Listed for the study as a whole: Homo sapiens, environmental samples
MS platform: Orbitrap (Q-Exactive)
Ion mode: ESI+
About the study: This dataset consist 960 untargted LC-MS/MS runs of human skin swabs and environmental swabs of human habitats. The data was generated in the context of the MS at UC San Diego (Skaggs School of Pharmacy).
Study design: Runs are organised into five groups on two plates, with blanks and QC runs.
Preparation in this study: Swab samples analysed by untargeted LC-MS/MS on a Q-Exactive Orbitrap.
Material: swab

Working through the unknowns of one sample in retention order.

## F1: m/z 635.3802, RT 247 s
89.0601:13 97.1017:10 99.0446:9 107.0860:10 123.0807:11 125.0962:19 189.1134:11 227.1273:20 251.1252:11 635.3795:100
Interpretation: Ion formula probably C35H55O10+. This scan alone may not settle the call. Estimated probability 0.71.

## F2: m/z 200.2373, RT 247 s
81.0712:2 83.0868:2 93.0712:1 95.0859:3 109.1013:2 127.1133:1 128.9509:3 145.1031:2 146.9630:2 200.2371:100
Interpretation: Ion formula probably C13H30N+. Possibly formed in the source.

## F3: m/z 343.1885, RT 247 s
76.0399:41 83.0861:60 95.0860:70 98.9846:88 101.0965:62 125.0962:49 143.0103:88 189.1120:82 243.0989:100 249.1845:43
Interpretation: Ion formula probably C21H27O4+. Estimated probability 0.64.
